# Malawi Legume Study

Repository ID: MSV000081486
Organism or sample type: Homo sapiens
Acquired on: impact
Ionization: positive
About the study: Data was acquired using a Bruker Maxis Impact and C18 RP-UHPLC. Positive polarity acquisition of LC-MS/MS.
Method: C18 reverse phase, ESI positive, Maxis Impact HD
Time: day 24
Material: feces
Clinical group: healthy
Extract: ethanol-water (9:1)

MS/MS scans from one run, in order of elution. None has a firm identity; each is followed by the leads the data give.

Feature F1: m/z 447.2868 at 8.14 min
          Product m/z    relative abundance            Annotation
              95.0824                    13
             187.0369                   516           C9H8NaO3+
             188.0406                    38
             202.8843                    18
             205.0461                    50
             263.1223                    23
             279.0963                    14
             352.3027                    21
             381.2697                    15
             387.3696                    15
             389.1709                    14
             397.4840                    23
             444.2098                    38
             444.3413                    18
             445.2357                    57
             445.2689                    24
             445.3297                    27
             447.2867                   999 C28H40NaO3+ (precursor)
Result: Ion formula probably C28H40NaO3+. This ion alone may not settle the call. Confidence 0.77.

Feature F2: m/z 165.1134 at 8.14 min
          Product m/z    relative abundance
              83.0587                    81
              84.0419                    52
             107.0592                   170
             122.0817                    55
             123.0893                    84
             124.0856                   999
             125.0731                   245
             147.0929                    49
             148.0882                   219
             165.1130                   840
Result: Ion formula probably C8H13N4+. This spectrum alone may not be enough to confirm it.

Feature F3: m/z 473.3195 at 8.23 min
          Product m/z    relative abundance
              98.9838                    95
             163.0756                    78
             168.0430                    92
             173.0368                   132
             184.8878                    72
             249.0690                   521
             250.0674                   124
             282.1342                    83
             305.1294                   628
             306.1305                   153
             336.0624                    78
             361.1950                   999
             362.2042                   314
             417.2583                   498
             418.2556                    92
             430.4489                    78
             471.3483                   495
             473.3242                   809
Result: Neutral losses: C4H8 to 417.2583.

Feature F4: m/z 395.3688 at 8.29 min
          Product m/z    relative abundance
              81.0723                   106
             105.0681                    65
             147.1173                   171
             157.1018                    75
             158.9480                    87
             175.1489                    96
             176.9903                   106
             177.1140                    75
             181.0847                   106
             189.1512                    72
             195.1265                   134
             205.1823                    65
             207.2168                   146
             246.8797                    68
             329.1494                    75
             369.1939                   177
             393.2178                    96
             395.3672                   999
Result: Ion formula probably C29H47+. This scan alone may not settle the call.

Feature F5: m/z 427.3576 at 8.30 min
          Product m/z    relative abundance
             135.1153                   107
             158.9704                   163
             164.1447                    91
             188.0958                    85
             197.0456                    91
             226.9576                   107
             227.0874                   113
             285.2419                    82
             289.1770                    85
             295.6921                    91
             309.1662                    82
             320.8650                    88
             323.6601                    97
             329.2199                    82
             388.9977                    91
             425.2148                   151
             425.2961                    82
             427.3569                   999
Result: Ion formula probably C29H47O2+. This scan alone may not settle the call.

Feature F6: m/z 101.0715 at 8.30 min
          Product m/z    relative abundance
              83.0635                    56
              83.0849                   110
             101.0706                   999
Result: Composition C4H9N2O+; not identified further. This scan alone may not settle the call.

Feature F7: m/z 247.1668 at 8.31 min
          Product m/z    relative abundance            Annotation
             107.9663                    71
             123.1188                    42
             124.0882                   999 C6H10N3+ (loss of C6H9N3)
             125.0865                    49
             138.0786                    38
             165.1139                   111 C8H13N4+ (loss of C4H6N2)
             174.1032                    49 C10H12N3+ (loss of C2H7N3)
             182.9748                    47
             191.0866                    40
             206.1003                    47
             206.1426                    69
             207.1233                    47
             220.1376                    55
             230.0557                    38
Result: Ion formula probably C12H19N6+. This scan alone may not settle the call. Confidence 0.81.

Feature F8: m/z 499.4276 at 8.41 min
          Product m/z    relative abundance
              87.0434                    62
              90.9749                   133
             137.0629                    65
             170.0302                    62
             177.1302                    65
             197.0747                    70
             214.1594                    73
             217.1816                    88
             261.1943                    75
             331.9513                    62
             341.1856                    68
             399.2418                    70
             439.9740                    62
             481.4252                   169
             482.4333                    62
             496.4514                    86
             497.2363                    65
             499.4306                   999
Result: Small ions: 87.0434 C4H7O2+.
